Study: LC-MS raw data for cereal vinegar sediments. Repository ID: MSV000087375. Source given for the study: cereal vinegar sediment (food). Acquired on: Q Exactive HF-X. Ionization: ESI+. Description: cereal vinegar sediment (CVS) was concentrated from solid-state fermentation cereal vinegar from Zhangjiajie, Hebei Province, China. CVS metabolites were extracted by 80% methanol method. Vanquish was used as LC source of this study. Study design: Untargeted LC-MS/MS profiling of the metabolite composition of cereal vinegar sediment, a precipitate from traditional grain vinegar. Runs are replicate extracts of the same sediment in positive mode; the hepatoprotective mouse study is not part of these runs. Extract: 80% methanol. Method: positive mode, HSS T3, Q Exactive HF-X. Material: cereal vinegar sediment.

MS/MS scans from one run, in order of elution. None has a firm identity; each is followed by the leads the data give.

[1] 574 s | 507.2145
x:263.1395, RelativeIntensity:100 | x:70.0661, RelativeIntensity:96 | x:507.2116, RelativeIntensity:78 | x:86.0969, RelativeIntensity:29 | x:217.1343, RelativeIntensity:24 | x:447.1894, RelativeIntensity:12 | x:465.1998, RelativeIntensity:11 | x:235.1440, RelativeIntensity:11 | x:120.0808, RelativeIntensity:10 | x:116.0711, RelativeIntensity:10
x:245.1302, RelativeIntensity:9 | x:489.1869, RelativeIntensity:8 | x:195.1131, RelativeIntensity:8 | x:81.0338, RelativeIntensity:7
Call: Fragments with one fitting formula: 120.0808 C8H10N+, 116.0711 C5H10NO2+, 86.0969 C5H12N+.

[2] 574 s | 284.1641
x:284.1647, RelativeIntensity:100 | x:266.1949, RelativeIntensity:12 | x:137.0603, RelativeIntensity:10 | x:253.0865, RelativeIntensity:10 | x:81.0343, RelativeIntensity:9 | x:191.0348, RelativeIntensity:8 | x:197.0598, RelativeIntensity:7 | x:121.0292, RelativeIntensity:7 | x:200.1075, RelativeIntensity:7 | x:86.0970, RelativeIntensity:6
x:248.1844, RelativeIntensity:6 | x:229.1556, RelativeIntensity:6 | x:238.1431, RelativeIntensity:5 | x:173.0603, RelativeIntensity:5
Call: Fragments with one fitting formula: 86.0970 C5H12N+, 81.0343 C5H5O+.

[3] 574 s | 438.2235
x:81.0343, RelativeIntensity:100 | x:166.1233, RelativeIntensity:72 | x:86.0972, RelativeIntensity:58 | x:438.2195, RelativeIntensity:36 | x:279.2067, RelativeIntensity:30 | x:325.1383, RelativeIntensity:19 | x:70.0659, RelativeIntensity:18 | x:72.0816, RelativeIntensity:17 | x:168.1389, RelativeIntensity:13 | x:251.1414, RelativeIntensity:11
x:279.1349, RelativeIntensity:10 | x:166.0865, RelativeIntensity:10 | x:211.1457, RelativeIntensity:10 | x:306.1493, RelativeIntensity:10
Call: Fragments with one fitting formula: 166.1233 C10H16NO+, 86.0972 C5H12N+, 81.0343 C5H5O+. Tentative formulas, best first: C21H32N3O7+ 0.20.

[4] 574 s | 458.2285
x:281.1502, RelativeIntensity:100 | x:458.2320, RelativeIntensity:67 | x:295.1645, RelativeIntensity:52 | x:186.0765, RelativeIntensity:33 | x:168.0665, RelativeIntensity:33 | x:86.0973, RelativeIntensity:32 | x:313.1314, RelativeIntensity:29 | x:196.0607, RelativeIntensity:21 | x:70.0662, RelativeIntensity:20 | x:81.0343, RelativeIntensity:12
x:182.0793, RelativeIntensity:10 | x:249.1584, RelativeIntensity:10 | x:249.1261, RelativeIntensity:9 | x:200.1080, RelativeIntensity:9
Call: Fragments with one fitting formula: 168.0665 C8H10NO3+, 86.0973 C5H12N+, 81.0343 C5H5O+.

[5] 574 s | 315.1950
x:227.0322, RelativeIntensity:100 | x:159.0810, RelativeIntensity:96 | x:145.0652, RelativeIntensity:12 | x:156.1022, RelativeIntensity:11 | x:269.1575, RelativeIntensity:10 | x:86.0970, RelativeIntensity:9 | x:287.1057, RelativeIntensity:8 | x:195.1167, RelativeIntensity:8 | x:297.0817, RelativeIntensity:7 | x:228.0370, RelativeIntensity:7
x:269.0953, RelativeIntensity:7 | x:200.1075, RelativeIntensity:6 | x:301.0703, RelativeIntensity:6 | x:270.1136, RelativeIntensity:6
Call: Fragments with one fitting formula: 86.0970 C5H12N+.

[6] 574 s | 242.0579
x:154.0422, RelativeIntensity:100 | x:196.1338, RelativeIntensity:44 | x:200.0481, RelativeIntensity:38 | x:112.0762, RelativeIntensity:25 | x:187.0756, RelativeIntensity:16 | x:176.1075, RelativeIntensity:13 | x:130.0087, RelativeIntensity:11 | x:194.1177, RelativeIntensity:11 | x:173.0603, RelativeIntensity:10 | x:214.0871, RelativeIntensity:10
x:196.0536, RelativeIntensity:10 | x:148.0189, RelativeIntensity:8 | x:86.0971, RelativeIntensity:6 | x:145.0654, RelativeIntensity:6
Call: Neutral losses: C2H2O to 200.0481. Fragments with one fitting formula: 112.0762 C6H10NO+.

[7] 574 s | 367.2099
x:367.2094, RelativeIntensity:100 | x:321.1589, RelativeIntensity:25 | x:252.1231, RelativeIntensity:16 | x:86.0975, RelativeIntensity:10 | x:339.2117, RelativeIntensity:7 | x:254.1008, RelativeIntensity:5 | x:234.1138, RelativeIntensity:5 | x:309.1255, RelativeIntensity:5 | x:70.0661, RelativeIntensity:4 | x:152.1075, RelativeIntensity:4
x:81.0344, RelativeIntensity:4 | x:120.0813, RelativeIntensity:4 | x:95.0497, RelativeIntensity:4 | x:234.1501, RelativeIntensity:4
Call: Fragments with one fitting formula: 152.1075 C9H14NO+, 120.0813 C8H10N+, 81.0344 C5H5O+.

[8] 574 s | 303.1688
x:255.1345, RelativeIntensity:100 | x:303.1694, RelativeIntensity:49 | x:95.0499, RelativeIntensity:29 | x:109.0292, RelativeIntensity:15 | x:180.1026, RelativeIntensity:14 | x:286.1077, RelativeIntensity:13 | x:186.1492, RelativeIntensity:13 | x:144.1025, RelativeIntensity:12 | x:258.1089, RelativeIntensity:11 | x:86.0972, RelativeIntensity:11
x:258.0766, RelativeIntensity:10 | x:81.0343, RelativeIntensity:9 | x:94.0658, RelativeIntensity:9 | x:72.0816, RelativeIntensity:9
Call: Ion formula probably C15H24N2NaO3+. This ion alone may not settle the call.
